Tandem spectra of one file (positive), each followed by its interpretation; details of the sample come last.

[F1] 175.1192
MAJOR [above 15% of base peak]: 175.1193 [precursor]; 70.0654 [C4H8N+]; 116.0709 [C5H10NO2+]; 60.0561; 125.0029; 130.0656; 158.0601; 157.0762; 106.9923; 118.0655; 130.0980 [C5H12N3O+]; 88.0217; 158.0925 [C6H12N3O2+] | MINOR [below 15%]: 97.0077; 158.0031; 86.0966 [C5H12N+]; 88.0394 [C3H6NO2+]; 112.0872 [C5H10N3+]; 157.1089 [C6H13N4O+]; 134.0450; 130.0330; 56.9653; 120.0240; 74.8771; 119.0686; 166.9493; 97.9917; 107.0311
Which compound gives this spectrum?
Likely Arginine, NC(N)=NCCCC(N)C(=O)O (C6H14N4O2, [M+H]+). (p = 0.90). tR 1.9 min.
Possible structures for C6H14N4O2 [M+H]+ (probability): Arginine, NC(N)=NCCCC(N)C(=O)O: 0.90 | other: 0.10

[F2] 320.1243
MAJOR [above 15% of base peak]: 159.0918 [C10H11N2+]; 303.0977 [C15H15N2O5+]; 144.0812 [C10H10N+]; 170.0602 [C11H8NO+]; 132.0812 [C9H10N+]; 130.0656 [C9H8N+] | MINOR [below 15%]: 304.1010; 160.0950; 88.0395 [C3H6NO2+]; 320.1243 [precursor]; 70.0655 [C4H8N+]; 86.0965 [C5H12N+]; 171.0634; 129.1026 [C6H13N2O+]; 84.0446 [C4H6NO+]; 145.0844; 261.0872; 116.0708; 120.0813; 131.0688; 173.1288; 84.0810; 110.0715; 102.0552; 279.0915; 161.0922; 255.0107; 72.0812
What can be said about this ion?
Likely Tryptophyl-Aspartate, NC(Cc1c[nH]c2ccccc12)C(=O)NC(CC(=O)O)C(=O)O or a close isomer (C15H17N3O5, [M+H]+). (p = 0.71). tR 1.9 min.
Possible structures for C15H17N3O5 [M+H]+ (probability): Tryptophyl-Aspartate, NC(Cc1c[nH]c2ccccc12)C(=O)NC(CC(=O)O)C(=O)O: 0.71 | other: 0.29

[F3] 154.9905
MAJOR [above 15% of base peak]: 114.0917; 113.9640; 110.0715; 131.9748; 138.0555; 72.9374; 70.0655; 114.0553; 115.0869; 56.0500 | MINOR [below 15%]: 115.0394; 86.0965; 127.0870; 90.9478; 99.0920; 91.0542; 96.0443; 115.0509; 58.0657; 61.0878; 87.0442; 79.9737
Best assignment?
Reads as iron adduct ion (FeC4H7N2O+). A better scan would help confirm this. (p = 0.90). tR 1.8 min.

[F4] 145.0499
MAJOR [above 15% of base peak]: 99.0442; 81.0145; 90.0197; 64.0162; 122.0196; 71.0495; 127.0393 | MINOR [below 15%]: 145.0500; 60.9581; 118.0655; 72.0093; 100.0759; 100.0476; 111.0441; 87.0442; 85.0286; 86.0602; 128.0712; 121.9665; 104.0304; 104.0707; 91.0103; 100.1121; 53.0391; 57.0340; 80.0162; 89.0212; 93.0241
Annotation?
The ion is C6H9O4+. Some main peaks are unassigned, so the spectrum may be mixed. tR 1.9 min.

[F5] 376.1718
MAJOR [above 15% of base peak]: 86.0966 [C5H12N+]; 132.1024 [C6H14NO2+]; 181.0611 [C8H9N2O3+]; 199.0721 [C8H11N2O4+]; 227.0664 [C9H11N2O5+]; 84.0446 [C4H6NO+] | MINOR [below 15%]: 102.0551 [C4H8NO2+]; 201.1241 [C9H17N2O3+]; 247.1290 [C10H19N2O5+]; 245.0769 [C9H13N2O6+]; 217.0820 [C8H13N2O5+]; 88.0394 [C3H6NO2+]; 312.1557 [C14H22N3O5+]; 87.0999; 133.1057; 155.0818 [C7H11N2O2+]; 294.1449; 139.0507; 69.0702; 358.1611; 182.0647; 166.0866; 183.1135; 228.0703; 229.1189; 212.0922; 141.1026; 248.1327
Best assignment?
Tentatively Glu-Asp-Ile, CCC(C)C(NC(=O)C(CC(=O)O)NC(=O)C(N)CCC(=O)O)C(=O)O or a related isomer (C15H25N3O8, [M+H]+). (p = 0.52). tR 2.0 min.
Possible structures for C15H25N3O8 [M+H]+ (probability): Glu-Asp-Ile, CCC(C)C(NC(=O)C(CC(=O)O)NC(=O)C(N)CCC(=O)O)C(=O)O: 0.28 | Glu-Asp-Leu, CC(C)CC(NC(=O)C(CC(=O)O)NC(=O)C(N)CCC(=O)O)C(=O)O: 0.05 | other: 0.67

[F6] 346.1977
MAJOR [above 15% of base peak]: 72.0811 [C4H10N+]; 118.0865 [C5H12NO2+]; 183.1134 [C9H15N2O2+]; 201.1241 [C9H17N2O3+]; 211.1080 [C10H15N2O3+] | MINOR [below 15%]: 86.0966 [C5H12N+]; 84.0446 [C4H6NO+]; 102.0552 [C4H8NO2+]; 229.1183 [C10H17N2O4+]; 138.0919 [C8H12NO+]; 156.1022 [C8H14NO2+]; 116.0709 [C5H10NO2+]; 202.1276; 184.1171; 119.0899; 84.0810; 155.1180; 157.0973; 74.0604; 73.0844; 55.0547; 70.0655; 328.1871; 217.1552; 129.1027; 212.1113; 147.1133; 258.2870
Which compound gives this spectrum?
Tentatively Glu-Val-Val, CC(C)C(NC(=O)C(NC(=O)C(N)CCC(=O)O)C(C)C)C(=O)O or a related isomer (C15H27N3O6, [M+H]+). Likely class: Polypeptides. (p = 0.61). tR 1.9 min.
Possible structures for C15H27N3O6 [M+H]+ (probability): Glu-Val-Val, CC(C)C(NC(=O)C(NC(=O)C(N)CCC(=O)O)C(C)C)C(=O)O: 0.61 | other: 0.39

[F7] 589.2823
MAJOR [above 15% of base peak]: 187.1082 [C8H15N2O3+]; 70.0654 [C4H8N+]; 286.1036 [C11H16N3O6+] | MINOR [below 15%]: 72.0811 [C4H10N+]; 385.1710 [C15H29O11+]; 105.0661 [C3H9N2O2+]; 403.1828 [C16H27N4O8+]; 188.1120; 375.1872; 268.0929; 189.0874; 60.0449; 357.1756; 171.0767; 74.0603; 286.1764; 304.1131; 200.0558; 523.7412; 155.1180; 517.5791; 240.0993; 386.1739; 421.9376; 161.0655; 70.0291; 162.0881; 61.0690
Annotation?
C24H41N6O11+; most likely C24H40N6O11 as [M+H]+. No structure assigned. A better scan would help confirm this. (p = 0.80). tR 1.9 min.

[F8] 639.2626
MAJOR [above 15% of base peak]: 120.0811 [C8H10N+]; 165.1024 [C9H13N2O+]; 276.1343 [C14H18N3O3+] | MINOR [below 15%]: 217.0819 [C8H13N2O5+]; 259.1086 [C14H15N2O3+]; 189.0876 [C7H13N2O4+]; 121.0846; 148.0609 [C5H10NO4+]; 102.0551 [C4H8NO2+]; 242.0816; 364.1341; 84.0446; 259.0946; 131.0495; 363.1659; 166.1057; 277.1378; 171.0768; 365.1388; 198.0874; 186.0912; 60.0449; 260.1097; 199.0724; 264.0251; 145.9786; 53.0306; 90.0151
What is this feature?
Tentatively NC(=O)CCC(NC(=O)C(N)Cc1ccccc1)C(=O)NC(CO)C(=O)NC(CCC(=O)O)C(=O)NC(CCC(=O)O)C(=O)O or a related isomer (C27H38N6O12, [M+H]+). (p = 0.69). tR 1.9 min.
Possible structures for C27H38N6O12 [M+H]+ (probability): NC(=O)CCC(NC(=O)C(N)Cc1ccccc1)C(=O)NC(CO)C(=O)NC(CCC(=O)O)C(=O)NC(CCC(=O)O)C(=O)O: 0.69 | other: 0.31

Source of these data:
Organism or sample type: Staphylococcus aureus
MS platform: Q Exactive
Preparation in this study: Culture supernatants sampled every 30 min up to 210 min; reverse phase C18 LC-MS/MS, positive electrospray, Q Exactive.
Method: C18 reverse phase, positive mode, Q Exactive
Medium: RPMI + 10% LB
Material: culture supernatant
Time: 090 min
Project: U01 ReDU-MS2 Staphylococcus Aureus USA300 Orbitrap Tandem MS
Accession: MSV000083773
